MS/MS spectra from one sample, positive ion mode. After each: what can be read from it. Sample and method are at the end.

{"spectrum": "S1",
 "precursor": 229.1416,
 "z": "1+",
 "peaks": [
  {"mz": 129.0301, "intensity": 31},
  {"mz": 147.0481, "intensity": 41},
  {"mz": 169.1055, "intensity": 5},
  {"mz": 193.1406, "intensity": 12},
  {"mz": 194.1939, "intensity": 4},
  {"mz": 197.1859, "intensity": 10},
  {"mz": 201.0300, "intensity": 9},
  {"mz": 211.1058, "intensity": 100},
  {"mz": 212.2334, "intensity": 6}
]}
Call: Ion formula probably C12H21O4+. A better scan would help confirm this. Much of the strong signal is not assigned to this ion. RT = 659 s

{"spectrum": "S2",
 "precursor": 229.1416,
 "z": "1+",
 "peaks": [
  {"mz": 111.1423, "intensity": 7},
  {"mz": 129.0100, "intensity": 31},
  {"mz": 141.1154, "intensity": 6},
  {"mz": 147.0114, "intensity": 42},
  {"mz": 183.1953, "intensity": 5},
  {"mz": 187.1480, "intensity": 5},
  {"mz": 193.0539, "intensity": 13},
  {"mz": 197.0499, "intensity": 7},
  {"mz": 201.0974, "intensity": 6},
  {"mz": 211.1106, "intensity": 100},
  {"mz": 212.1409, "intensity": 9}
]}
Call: Ion formula probably C12H21O4+. A better scan would help confirm this. Much of the strong signal is not assigned to this ion. RT = 660 s

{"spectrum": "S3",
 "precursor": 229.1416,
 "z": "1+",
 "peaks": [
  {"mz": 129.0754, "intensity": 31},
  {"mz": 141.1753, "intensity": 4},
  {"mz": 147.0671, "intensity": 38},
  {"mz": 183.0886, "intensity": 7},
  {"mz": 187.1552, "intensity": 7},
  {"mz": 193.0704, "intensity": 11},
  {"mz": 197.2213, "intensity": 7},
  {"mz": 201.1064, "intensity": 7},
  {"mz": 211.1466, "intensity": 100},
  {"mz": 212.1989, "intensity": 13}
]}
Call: Ion formula probably C12H21O4+. A better scan would help confirm this. Much of the strong signal is not assigned to this ion. RT = 661 s

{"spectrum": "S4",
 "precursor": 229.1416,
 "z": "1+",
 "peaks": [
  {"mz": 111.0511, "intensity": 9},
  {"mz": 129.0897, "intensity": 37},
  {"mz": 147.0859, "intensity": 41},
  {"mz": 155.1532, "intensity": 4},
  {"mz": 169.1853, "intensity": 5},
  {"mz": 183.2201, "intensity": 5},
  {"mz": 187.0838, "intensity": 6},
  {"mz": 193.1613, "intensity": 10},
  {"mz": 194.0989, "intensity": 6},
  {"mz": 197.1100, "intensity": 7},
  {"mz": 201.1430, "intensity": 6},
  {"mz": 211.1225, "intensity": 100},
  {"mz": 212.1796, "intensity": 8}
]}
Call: Ion formula probably C12H21O4+. A better scan would help confirm this. Much of the strong signal is not assigned to this ion. RT = 662 s

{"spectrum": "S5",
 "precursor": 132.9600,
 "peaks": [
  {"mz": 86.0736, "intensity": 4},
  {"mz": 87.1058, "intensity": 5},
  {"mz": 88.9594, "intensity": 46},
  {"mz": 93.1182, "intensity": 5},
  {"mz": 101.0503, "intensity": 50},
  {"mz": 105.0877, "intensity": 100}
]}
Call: Likely inorganic or metal-containing ion. A better scan would help confirm this. Estimated probability 0.78. RT = 664 s

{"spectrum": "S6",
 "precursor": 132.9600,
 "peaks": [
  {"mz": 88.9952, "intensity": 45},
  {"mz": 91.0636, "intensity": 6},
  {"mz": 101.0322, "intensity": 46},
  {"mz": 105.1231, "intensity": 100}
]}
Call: Likely inorganic or metal-containing ion. A better scan would help confirm this. Estimated probability 0.78. RT = 664 s

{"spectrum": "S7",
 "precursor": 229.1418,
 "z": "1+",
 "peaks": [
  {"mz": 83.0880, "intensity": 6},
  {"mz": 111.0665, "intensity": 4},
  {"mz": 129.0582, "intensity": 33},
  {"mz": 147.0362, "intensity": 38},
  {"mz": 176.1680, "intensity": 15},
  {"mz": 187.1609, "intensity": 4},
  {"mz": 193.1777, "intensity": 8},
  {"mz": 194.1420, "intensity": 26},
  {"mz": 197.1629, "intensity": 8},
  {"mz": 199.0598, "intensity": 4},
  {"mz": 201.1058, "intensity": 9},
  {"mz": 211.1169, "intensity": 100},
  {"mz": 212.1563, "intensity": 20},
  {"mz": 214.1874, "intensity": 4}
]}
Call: Ion formula probably C12H21O4+. A better scan would help confirm this. Much of the strong signal is not assigned to this ion. RT = 664 s

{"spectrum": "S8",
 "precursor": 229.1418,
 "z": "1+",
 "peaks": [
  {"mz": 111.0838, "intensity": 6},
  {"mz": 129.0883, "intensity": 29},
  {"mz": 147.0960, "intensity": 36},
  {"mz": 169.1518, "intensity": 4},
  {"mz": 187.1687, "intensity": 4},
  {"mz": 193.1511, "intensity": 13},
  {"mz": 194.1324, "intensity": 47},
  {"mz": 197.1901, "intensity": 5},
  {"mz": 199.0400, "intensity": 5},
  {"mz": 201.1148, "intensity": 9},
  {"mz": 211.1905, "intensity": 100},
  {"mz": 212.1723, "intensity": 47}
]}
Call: Ion formula probably C12H21O4+. A better scan would help confirm this. Much of the strong signal is not assigned to this ion. RT = 665 s

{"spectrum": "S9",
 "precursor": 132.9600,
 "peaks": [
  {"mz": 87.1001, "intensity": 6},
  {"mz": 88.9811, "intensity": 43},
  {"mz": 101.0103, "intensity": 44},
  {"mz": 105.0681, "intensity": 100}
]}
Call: Likely inorganic or metal-containing ion. A better scan would help confirm this. Estimated probability 0.78. RT = 666 s

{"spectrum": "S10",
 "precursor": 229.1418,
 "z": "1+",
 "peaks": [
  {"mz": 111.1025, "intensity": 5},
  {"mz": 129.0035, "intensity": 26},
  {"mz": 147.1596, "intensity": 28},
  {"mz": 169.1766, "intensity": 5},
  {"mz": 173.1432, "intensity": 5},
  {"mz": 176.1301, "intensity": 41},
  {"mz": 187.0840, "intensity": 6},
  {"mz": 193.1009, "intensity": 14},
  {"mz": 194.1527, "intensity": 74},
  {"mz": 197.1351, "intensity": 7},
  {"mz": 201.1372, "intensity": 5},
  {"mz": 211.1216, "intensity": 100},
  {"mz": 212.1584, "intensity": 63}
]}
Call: Ion formula probably C12H21O4+. A better scan would help confirm this. Much of the strong signal is not assigned to this ion. RT = 666 s

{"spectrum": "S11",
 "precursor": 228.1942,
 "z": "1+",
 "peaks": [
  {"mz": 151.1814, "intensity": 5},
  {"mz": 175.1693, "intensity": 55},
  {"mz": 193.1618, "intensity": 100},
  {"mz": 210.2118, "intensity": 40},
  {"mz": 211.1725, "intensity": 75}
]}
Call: Ion formula probably C13H26NO2+. Much of the strong signal is not assigned to this ion. RT = 667 s

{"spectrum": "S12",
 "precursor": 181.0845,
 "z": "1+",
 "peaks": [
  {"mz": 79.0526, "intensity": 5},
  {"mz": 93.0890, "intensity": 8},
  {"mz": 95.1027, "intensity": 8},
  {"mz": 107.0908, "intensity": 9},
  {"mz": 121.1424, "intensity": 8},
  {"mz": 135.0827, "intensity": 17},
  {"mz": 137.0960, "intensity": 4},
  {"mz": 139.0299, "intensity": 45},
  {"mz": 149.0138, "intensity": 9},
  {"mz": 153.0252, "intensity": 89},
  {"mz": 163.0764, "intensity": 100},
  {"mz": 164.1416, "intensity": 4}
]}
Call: Ion formula probably C10H13O3+. A better scan would help confirm this. Much of the strong signal is not assigned to this ion. RT = 669 s

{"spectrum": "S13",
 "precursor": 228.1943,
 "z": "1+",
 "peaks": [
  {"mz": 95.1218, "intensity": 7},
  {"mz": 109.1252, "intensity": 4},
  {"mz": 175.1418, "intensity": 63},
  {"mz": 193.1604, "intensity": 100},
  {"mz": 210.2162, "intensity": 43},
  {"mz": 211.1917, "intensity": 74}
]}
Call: Ion formula probably C13H26NO2+. A better scan would help confirm this. Estimated probability 0.84. RT = 669 s.
Peak assignments: 193.1604 C13H21O+ loss of H2O + NH3

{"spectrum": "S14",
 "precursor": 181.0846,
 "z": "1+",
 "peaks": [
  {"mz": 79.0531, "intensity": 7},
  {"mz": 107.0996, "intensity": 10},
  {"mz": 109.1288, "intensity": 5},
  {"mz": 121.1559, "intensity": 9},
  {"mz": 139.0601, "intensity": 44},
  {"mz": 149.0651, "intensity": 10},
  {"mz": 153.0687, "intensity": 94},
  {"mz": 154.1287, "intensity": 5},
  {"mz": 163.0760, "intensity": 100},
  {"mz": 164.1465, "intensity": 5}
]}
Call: Ion formula probably C10H13O3+. A better scan would help confirm this. Much of the strong signal is not assigned to this ion. RT = 670 s

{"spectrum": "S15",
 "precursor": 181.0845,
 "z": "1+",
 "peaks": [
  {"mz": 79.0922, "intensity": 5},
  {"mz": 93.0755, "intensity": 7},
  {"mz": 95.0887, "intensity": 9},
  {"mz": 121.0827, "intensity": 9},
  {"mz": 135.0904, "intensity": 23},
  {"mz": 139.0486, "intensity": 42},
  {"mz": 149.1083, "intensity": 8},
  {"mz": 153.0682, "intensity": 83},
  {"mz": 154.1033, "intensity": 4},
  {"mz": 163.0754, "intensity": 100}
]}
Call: Ion formula probably C10H13O3+. A better scan would help confirm this. Much of the strong signal is not assigned to this ion. RT = 671 s

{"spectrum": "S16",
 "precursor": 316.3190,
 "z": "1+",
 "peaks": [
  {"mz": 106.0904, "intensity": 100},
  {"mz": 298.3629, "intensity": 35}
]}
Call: Ion formula probably C19H42NO2+. A better scan would help confirm this. Much of the strong signal is not assigned to this ion. RT = 672 s

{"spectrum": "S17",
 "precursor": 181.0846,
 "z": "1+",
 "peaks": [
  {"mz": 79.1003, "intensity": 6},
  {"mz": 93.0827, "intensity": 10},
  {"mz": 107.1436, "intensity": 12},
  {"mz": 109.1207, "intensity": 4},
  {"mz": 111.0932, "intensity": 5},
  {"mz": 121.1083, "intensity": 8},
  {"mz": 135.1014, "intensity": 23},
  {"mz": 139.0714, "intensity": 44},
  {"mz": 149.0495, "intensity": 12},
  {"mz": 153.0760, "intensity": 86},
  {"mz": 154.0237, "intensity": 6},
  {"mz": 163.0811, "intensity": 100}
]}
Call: Ion formula probably C10H13O3+. A better scan would help confirm this. Much of the strong signal is not assigned to this ion. RT = 672 s

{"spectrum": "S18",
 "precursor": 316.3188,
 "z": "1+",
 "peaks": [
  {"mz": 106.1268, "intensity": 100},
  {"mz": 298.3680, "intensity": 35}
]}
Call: Ion formula probably C19H42NO2+. A better scan would help confirm this. Much of the strong signal is not assigned to this ion. RT = 673 s

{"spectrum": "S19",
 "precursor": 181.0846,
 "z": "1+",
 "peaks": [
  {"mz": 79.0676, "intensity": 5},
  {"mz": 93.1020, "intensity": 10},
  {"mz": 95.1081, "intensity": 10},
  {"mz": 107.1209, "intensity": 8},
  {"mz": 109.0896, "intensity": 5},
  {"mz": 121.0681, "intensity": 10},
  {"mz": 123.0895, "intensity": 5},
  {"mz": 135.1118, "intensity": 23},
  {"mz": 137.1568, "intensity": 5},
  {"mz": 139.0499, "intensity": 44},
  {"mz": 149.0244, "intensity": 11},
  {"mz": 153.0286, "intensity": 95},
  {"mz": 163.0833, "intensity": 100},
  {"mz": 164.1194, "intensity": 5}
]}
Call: Ion formula probably C10H13O3+. A better scan would help confirm this. Much of the strong signal is not assigned to this ion. RT = 673 s

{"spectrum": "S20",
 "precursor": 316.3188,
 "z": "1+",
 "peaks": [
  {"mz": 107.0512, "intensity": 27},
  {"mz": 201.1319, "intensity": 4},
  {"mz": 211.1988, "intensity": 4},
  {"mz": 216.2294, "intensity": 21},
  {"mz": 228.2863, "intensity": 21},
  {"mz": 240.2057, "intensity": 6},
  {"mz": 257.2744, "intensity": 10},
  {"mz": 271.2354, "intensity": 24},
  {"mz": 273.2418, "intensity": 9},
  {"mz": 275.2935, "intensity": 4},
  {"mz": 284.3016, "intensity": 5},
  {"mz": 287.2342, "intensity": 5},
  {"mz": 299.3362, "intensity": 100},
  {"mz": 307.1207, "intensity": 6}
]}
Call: Ion formula probably C19H42NO2+. A better scan would help confirm this. Much of the strong signal is not assigned to this ion. RT = 674 s

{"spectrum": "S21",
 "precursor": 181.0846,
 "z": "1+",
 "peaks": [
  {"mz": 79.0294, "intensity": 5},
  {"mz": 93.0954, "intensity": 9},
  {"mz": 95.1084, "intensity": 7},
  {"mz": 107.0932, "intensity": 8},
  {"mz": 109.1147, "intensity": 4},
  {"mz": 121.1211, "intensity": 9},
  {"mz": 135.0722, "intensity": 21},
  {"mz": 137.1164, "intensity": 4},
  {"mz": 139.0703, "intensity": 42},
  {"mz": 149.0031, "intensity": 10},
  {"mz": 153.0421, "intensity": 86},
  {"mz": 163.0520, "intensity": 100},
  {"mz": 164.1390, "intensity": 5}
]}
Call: Ion formula probably C10H13O3+. A better scan would help confirm this. Much of the strong signal is not assigned to this ion. RT = 674 s

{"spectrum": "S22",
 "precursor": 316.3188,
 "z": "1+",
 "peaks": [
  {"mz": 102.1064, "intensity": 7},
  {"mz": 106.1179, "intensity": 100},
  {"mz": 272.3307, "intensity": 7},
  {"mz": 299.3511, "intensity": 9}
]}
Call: Ion formula probably C19H42NO2+. A better scan would help confirm this. Much of the strong signal is not assigned to this ion. RT = 674 s

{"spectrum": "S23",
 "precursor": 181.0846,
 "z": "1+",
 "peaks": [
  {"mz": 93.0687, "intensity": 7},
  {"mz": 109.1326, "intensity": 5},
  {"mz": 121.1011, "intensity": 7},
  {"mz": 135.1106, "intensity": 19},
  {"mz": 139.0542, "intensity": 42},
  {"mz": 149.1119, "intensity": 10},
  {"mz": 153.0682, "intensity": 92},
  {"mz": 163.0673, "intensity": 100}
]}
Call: Ion formula probably C10H13O3+. A better scan would help confirm this. Much of the strong signal is not assigned to this ion. RT = 675 s

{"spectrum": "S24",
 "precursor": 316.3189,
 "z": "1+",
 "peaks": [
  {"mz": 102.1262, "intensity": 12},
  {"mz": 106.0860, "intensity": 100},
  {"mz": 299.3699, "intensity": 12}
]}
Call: Ion formula probably C19H42NO2+. Estimated probability 0.52. RT = 675 s

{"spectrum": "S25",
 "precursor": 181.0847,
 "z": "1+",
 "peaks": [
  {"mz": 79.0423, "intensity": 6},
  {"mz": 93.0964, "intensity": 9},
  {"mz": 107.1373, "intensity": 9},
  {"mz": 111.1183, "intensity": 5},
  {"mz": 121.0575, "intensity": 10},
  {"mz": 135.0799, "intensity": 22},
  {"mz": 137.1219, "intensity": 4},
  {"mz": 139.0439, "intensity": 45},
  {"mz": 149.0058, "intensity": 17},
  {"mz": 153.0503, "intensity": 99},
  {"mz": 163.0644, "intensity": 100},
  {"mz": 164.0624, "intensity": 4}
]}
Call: Ion formula probably C10H13O3+. A better scan would help confirm this. Much of the strong signal is not assigned to this ion. RT = 676 s

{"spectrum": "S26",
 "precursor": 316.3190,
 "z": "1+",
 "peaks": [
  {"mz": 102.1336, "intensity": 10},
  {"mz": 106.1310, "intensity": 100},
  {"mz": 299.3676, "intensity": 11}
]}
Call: Ion formula probably C19H42NO2+. A better scan would help confirm this. Much of the strong signal is not assigned to this ion. RT = 676 s

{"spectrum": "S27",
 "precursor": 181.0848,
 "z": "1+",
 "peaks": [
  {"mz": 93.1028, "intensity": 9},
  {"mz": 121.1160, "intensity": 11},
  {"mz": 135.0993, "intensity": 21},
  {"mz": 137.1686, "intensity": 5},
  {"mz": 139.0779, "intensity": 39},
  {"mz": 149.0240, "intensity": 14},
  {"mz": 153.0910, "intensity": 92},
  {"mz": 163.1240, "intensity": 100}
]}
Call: Ion formula probably C10H13O3+. A better scan would help confirm this. Much of the strong signal is not assigned to this ion. RT = 676 s

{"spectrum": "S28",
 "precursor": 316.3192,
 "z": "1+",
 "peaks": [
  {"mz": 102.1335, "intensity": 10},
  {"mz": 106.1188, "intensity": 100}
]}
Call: Ion formula probably C19H42NO2+. A better scan would help confirm this. Much of the strong signal is not assigned to this ion. RT = 677 s

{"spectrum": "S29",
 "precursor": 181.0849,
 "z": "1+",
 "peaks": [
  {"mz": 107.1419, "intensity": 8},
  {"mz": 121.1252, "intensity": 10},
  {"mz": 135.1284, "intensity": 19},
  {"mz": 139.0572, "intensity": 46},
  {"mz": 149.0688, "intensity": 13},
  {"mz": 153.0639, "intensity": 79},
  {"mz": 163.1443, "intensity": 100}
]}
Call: Ion formula probably C10H13O3+. A better scan would help confirm this. Much of the strong signal is not assigned to this ion. RT = 677 s

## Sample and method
MS platform: LTQ Orbitrap Velos (Thermo Scientific)
Preparation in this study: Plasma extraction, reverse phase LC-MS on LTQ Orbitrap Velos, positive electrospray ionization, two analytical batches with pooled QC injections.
Run type: pooled QC
Project: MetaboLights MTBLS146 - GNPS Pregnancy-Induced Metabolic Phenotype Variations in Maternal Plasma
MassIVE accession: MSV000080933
